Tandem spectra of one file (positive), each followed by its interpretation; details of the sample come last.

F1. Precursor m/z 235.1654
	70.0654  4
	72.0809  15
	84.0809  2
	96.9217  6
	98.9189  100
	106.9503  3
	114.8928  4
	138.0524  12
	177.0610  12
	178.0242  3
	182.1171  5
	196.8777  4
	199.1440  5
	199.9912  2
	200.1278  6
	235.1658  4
Best ion formula, uncertain: C10H23N2O4+. Much of the strong signal is not assigned to this ion. Retention time: 15 s.

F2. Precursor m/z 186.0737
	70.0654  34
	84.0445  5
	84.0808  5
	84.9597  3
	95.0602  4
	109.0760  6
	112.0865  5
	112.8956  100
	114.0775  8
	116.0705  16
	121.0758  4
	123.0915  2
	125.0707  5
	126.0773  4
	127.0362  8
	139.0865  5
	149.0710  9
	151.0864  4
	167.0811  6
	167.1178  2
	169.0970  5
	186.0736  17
Fragments with one fitting formula: 116.0705 C5H10NO2+, 112.0865 C5H10N3+, 109.0760 C6H9N2+, 70.0654 C4H8N+. Commonly read as 70.0654 (proline immonium), though other structures fit. No formula scored well. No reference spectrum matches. Retention time: 15 s.

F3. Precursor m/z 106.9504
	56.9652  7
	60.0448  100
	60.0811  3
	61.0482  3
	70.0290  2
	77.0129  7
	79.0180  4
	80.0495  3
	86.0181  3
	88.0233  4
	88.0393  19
No formula scored well. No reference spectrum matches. Retention time: 17 s.

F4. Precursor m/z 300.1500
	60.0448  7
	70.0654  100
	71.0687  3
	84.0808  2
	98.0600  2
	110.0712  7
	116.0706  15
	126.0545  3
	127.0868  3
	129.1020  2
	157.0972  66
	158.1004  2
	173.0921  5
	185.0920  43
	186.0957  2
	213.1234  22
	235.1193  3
Fragments with one fitting formula: 70.0654 C4H8N+, 60.0448 C2H6NO+. Commonly read as 70.0654 (proline immonium), though other structures fit. No formula scored well. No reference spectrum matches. Retention time: 27 s.

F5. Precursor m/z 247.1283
	69.0702  10 = C5H9+
	70.0654  11 = C4H8N+
	84.0446  5 = C4H6NO+
	86.0965  100 = C5H12N+
	88.0393  62 = C3H6NO2+
	98.0239  3
	104.0528  3
	110.0236  9 = C5H4NO2+
	113.1074  7 = C6H13N2+
	116.0705  8 = C5H10NO2+
	124.0871  5
	132.1018  78 = C6H14NO2+
	138.0914  7 = C8H12NO+
	141.1022  31 = C7H13N2O+
	155.1184  7 = C8H15N2O+ (loss of C2H4O4)
	156.1019  7 = C8H14NO2+ (loss of C2H5NO3)
	166.0862  31 = C9H12NO2+ (loss of CH7NO3)
	169.0982  2
	183.1130  13 = C9H15N2O2+ (loss of CH2O2 + H2O)
	184.0968  7 = C9H14NO3+ (loss of CH5NO2)
	187.1077  23 = C8H15N2O3+ (loss of C2H4O2)
	201.1233  62 = C9H17N2O3+ (loss of CH2O2)
	202.1263  3
	212.0918  26 = C10H14NO4+ (loss of H2O + NH3)
	215.0894  27
	229.1182  8 = C10H17N2O4+ (loss of H2O)
Ion C10H19N2O5+, likely [M+H]+ of C10H18N2O5; structure open. Retention time: 36 s.
Ranked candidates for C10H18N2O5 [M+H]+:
  aspartylleucine, CC(C)CC(NC(=O)C(N)CC(=O)O)C(=O)O (30%)
  Asp-Ile, CCC(C)C(NC(=O)C(N)CC(=O)O)C(=O)O (23%)
  other (47%)

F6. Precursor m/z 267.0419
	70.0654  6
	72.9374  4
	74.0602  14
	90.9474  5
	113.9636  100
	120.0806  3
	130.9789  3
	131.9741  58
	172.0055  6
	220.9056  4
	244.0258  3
Reads as iron adduct ion (FeC10H15N2O3+). Retention time: 63 s.

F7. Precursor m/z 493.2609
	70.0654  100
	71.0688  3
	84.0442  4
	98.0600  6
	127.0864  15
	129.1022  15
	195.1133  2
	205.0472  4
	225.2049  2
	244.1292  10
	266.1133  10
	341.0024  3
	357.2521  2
Fragments with one fitting formula: 70.0654 C4H8N+. Commonly read as 70.0654 (proline immonium), though other structures fit. No formula scored well. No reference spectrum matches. Retention time: 116 s.

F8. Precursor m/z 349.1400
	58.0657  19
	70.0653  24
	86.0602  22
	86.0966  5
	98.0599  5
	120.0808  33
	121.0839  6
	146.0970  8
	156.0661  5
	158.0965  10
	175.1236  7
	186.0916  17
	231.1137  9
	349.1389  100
Fragments with one fitting formula: 158.0965 C11H12N+, 156.0661 C7H10NO3+, 146.0970 C10H12N+, 120.0808 C8H10N+, 86.0966 C5H12N+, 86.0602 C4H8NO+, 70.0653 C4H8N+, 58.0657 C3H8N+. Commonly read as 120.0808 (phenylalanine immonium), 86.0966 (leucine or isoleucine immonium), 70.0653 (proline immonium), though other structures fit. Tentative formulas, best first: C17H21N2O6+ (score 0.30, explains 94%). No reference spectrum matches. Retention time: 165 s.

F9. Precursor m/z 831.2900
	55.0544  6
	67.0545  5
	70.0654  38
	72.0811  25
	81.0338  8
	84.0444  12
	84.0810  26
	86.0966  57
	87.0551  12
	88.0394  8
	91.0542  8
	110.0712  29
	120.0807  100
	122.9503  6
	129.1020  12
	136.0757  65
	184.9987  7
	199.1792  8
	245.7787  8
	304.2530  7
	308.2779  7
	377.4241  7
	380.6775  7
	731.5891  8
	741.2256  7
Fragments with one fitting formula: 120.0807 C8H10N+, 91.0542 C7H7+, 88.0394 C3H6NO2+, 87.0551 C3H7N2O+, 86.0966 C5H12N+, 84.0810 C5H10N+, 84.0444 C4H6NO+, 81.0338 C5H5O+, 72.0811 C4H10N+, 70.0654 C4H8N+, 67.0545 C5H7+, 55.0544 C4H7+. Commonly read as 120.0807 (phenylalanine immonium), 86.0966 (leucine or isoleucine immonium), 84.0810 (lysine or pipecolate immonium), though other structures fit. No formula scored well. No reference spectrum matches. Retention time: 273 s.

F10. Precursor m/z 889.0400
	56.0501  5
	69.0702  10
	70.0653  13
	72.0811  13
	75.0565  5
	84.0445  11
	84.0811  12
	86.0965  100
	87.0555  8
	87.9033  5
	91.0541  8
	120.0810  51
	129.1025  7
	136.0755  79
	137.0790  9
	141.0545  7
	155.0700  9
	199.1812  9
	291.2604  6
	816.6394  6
Fragments with one fitting formula: 129.1025 C6H13N2O+, 120.0810 C8H10N+, 91.0541 C7H7+, 87.0555 C3H7N2O+, 86.0965 C5H12N+, 84.0811 C5H10N+, 84.0445 C4H6NO+, 72.0811 C4H10N+, 70.0653 C4H8N+, 69.0702 C5H9+. Commonly read as 120.0810 (phenylalanine immonium), 86.0965 (leucine or isoleucine immonium), though other structures fit. No formula scored well. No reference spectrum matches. Retention time: 297 s.

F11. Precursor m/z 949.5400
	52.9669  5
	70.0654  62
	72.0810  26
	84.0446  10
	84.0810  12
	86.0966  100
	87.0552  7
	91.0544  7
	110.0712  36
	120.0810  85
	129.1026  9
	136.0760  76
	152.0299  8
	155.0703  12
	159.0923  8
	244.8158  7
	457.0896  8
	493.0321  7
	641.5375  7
Fragments with one fitting formula: 136.0760 C8H10NO+, 129.1026 C6H13N2O+, 120.0810 C8H10N+, 91.0544 C7H7+, 87.0552 C3H7N2O+, 86.0966 C5H12N+, 84.0810 C5H10N+, 84.0446 C4H6NO+, 72.0810 C4H10N+, 70.0654 C4H8N+. Commonly read as 136.0760 (tyrosine immonium), 120.0810 (phenylalanine immonium), 86.0966 (leucine or isoleucine immonium), though other structures fit. No formula scored well. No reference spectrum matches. Retention time: 334 s.

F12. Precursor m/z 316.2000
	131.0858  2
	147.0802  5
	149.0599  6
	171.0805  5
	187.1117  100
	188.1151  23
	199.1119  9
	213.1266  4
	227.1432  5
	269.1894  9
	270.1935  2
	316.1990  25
Tentative formulas, best first: C18H26N3O2+ (score 0.26, explains 82%). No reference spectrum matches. Retention time: 359 s.

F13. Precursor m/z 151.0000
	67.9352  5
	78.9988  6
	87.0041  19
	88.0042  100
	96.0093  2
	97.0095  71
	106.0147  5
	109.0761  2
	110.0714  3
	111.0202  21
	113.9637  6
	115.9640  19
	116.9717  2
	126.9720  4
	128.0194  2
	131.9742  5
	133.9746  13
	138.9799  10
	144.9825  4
Neutral losses: NH3 to 133.9746, H2O + NH3 to 115.9640. No formula scored well. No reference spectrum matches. Retention time: 445 s.

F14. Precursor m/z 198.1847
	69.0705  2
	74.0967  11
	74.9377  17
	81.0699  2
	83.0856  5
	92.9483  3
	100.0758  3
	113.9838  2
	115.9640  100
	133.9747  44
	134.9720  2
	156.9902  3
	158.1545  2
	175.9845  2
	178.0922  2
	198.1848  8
Best ion formula, uncertain: C12H24NO+. This scan alone may not settle the call. Much of the strong signal is not assigned to this ion. Retention time: 486 s.

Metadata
Organism or sample type: Homo sapiens
Acquired on: Q Exactive
Material: saliva
Time: 10:00 h
Extract: 80% methanol
Study: SEED - Saliva Dataset
